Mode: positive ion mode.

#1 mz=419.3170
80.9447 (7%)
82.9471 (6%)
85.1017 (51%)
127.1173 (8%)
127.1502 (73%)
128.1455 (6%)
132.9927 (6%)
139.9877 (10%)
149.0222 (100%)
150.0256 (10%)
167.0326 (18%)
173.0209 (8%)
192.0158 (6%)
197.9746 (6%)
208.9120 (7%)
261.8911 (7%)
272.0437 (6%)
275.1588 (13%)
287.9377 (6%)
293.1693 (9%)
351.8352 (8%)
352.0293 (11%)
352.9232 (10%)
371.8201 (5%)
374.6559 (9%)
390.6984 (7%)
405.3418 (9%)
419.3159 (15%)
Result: Ion formula C26H43O4+; adduct and structure open. A better scan would help confirm this. Eluted at 739 s.

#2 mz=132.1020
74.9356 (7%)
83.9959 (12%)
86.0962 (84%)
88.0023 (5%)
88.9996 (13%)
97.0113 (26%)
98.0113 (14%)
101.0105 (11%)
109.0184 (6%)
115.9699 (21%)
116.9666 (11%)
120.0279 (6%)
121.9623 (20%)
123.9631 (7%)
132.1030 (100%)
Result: C6H14NO2+; most likely C6H13NO2 as [M+H]+. No structure assigned. Eluted at 748 s.

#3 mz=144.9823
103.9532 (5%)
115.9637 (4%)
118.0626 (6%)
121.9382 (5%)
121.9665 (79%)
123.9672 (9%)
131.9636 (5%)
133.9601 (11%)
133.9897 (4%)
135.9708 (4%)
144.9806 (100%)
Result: Reads as inorganic or metal-containing ion. Confidence 0.80. Eluted at 751 s.

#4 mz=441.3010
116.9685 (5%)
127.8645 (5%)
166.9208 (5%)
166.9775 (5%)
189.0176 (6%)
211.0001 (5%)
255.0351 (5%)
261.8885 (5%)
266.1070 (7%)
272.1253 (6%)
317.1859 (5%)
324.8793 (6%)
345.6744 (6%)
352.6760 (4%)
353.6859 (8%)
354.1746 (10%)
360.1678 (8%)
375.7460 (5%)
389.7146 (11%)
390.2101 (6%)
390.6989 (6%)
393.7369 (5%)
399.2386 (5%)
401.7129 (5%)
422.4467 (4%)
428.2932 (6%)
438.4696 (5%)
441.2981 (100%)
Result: Best ion formula, uncertain: C26H42NaO4+. Another ion of the same compound would help confirm this. Eluted at 737 s.

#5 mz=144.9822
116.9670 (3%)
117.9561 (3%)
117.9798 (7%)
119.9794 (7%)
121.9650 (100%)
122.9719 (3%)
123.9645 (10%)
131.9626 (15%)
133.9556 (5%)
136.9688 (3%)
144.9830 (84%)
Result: Reads as inorganic or metal-containing ion. Confidence 0.80. Eluted at 785 s.

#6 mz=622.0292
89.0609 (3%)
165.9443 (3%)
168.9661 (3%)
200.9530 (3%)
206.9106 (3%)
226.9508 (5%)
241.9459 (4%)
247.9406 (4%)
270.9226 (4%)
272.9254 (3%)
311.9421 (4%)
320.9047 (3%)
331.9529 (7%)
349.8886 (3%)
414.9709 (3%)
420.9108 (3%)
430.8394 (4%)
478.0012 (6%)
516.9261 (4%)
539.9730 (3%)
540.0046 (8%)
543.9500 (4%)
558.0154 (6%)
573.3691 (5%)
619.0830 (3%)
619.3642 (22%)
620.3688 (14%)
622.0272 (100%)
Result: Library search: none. No confident formula. Neutral losses: CH2O2 + H2O to 558.0154. By mass alone: 89.0609 C4H9O2+. Eluted at 785 s.

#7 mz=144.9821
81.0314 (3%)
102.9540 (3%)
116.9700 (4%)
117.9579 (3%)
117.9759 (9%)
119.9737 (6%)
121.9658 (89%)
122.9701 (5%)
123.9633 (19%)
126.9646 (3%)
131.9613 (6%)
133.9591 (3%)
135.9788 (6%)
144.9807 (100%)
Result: Reads as inorganic or metal-containing ion. Confidence 0.80. Eluted at 784 s.

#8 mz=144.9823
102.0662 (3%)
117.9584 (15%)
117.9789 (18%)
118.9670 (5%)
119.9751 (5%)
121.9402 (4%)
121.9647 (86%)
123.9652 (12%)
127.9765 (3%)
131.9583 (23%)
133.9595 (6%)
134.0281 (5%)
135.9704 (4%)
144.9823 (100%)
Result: Reads as inorganic or metal-containing ion. Confidence 0.80. Eluted at 787 s.

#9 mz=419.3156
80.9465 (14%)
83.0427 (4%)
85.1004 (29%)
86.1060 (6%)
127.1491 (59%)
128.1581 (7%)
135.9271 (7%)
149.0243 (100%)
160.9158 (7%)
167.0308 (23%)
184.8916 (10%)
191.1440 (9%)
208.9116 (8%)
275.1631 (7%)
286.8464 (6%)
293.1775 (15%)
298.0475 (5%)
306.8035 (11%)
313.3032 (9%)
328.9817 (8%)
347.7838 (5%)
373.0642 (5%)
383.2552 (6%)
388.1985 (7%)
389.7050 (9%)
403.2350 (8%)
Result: C26H43O4+; most likely C26H42O4 as [M+H]+. No structure assigned. Class: Benzene and substituted derivatives. A better scan would help confirm this. Confidence 0.82. Eluted at 737 s.
Peaks:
  85.1004 = C6H13+
  127.1491 = C9H19+
  149.0243 = C8H5O3+
  191.1440 = C13H19O+
  275.1631 = C17H23O3+ loss of C9H20O
  293.1775 = C17H25O4+ loss of C9H18
Ranked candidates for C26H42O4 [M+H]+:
  Diisononyl phthalate, CC(C)CCCCCCOC(=O)c1ccccc1C(=O)OCCCCCCC(C)C: 8%
  Octyl decyl phthalate, CCCCCCCCCCOC(=O)c1ccccc1C(=O)OCCCCCCCC: 3%
  not listed: 89%

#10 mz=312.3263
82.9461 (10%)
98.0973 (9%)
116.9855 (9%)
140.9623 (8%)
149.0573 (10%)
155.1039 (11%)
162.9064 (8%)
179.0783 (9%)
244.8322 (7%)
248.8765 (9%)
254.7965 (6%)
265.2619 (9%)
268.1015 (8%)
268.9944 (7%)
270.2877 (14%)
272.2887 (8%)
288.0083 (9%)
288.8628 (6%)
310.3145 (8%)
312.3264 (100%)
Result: Best ion formula, uncertain: C20H42NO+. A better scan would help confirm this. Eluted at 748 s.

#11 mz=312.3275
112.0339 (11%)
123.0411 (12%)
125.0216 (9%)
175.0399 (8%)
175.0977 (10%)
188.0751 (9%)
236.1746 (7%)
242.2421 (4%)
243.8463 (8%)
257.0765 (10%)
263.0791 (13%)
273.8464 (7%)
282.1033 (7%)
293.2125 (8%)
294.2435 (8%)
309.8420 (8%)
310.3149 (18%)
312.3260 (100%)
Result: Best ion formula, uncertain: C20H42NO+. A better scan would help confirm this. Eluted at 747 s.

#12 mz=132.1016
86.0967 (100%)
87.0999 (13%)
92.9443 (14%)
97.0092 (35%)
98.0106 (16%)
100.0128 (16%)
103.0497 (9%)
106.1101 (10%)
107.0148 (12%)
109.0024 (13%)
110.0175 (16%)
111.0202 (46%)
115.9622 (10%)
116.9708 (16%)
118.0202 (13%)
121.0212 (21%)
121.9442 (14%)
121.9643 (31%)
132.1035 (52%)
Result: C6H14NO2+; most likely C6H13NO2 as [M+H]+. No structure assigned. Much of the strong signal is not assigned to this ion. Eluted at 780 s.

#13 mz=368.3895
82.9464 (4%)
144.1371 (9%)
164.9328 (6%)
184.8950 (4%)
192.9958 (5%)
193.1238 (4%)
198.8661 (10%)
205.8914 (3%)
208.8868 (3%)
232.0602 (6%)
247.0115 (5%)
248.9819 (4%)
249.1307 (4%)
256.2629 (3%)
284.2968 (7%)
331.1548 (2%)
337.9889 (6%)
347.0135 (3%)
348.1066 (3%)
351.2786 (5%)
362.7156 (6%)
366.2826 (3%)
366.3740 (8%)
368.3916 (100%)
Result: Best ion formula, uncertain: C24H50NO+. Eluted at 752 s.

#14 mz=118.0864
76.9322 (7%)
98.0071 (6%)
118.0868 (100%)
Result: Best ion formula, uncertain: C5H12NO2+. A better scan would help confirm this. Eluted at 780 s.

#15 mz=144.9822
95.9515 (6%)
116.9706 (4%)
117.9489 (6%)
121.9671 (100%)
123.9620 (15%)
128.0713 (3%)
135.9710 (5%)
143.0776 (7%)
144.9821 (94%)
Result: Reads as inorganic or metal-containing ion. Confidence 0.80. Eluted at 753 s.

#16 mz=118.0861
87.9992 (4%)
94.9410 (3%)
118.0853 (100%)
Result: Best ion formula, uncertain: C5H12NO2+. A better scan would help confirm this. Eluted at 745 s.

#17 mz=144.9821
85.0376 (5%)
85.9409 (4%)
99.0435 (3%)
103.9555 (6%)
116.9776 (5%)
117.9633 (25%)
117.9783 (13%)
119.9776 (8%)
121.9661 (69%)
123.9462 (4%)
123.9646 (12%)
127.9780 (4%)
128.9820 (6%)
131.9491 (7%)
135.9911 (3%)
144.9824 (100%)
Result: Reads as inorganic or metal-containing ion. Confidence 0.80. Eluted at 786 s.

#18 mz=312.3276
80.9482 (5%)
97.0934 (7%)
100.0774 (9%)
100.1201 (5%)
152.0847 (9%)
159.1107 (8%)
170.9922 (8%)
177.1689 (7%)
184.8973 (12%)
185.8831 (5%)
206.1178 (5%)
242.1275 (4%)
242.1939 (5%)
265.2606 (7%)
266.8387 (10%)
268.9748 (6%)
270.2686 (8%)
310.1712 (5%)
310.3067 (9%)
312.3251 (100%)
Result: Best ion formula, uncertain: C20H42NO+. A better scan would help confirm this. Eluted at 745 s.

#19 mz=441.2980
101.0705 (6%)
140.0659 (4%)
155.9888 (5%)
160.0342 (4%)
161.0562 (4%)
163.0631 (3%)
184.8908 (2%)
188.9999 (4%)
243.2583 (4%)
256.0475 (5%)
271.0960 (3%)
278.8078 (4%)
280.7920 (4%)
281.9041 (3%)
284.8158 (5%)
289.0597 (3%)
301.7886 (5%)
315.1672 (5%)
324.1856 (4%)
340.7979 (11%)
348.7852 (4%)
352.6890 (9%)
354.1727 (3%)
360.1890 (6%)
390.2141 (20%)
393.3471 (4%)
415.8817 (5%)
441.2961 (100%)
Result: Ion formula C26H42NaO4+; adduct and structure open. Another ion of the same compound would help confirm this. Eluted at 740 s.

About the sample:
Organism or sample type: Mus musculus
Instrument: Bruker impact HD (Q-TOF)
Material: maternal liver
Time: embryonic day 17.5
Dataset: Maternal and fetal metabolites during MIA (mouse) Streptomycin/control E17.5
